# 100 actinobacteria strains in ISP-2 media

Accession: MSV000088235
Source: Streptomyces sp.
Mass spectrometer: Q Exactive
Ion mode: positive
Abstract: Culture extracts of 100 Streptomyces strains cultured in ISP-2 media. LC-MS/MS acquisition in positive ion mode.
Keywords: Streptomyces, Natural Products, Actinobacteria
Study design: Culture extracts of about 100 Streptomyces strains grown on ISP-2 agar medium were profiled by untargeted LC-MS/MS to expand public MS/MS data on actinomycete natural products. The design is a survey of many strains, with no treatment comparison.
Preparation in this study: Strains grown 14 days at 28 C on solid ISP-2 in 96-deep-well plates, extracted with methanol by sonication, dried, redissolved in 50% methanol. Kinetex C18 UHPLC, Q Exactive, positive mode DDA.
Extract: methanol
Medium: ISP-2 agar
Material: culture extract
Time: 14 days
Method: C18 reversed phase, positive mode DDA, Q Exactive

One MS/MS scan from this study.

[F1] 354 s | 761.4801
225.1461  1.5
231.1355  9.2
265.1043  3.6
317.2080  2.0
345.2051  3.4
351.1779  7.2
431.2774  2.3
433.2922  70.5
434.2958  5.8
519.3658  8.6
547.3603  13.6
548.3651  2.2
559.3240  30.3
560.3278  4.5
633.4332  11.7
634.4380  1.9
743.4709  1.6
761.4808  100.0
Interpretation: Best ion formula, uncertain: C41H70NaO11+. Estimated probability 0.57.
Candidates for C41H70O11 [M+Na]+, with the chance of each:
  20% COC1C(C)C(C(C)C2OC3(CCC(C)(C4CCC(C)(C5OC(C6OC(C)C(C)CC6C)CC5C)O4)O3)CC(O)C2C)OC(O)(C(C)C(=O)O)C1C
  5% COC1CC(CC2CCC(C)C(C(C)C(=O)O)O2)OC2(OC(C)(C3CCC(C)(C4OC(C5OC(CO)(OC)C(C)CC5C)CC4C)O3)CC2C)C1C
  3% COC1C(C)C(C(C)C(=O)O)OC(C(C)C2OC3(CCC(C)(C4CCC(C)(C5OC(C6OC(C)(O)C(C)CC6C)CC5C)O4)O3)CC(O)C2C)C1C (in silico)
  3% COC1C(C)C(C(C)C(=O)O)OC(C(C)C2OC3(CCC(C)(C4CCC(C)(C5CC(C)C(C6OC(C)(O)C(C)CC6C)O5)O4)O3)CC(O)C2C)C1C (in silico)
  69% none of these
Peak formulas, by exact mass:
  231.1355 = C13H20NaO2+
  265.1043 = C12H18NaO5+
  345.2051 = C21H29O4+
  351.1779 = C17H28NaO6+
  433.2922 = C24H42NaO5+
  547.3603 = C30H52NaO7+
  559.3240 = C30H48NaO8+
  761.4808 = C41H70NaO11+ (precursor)
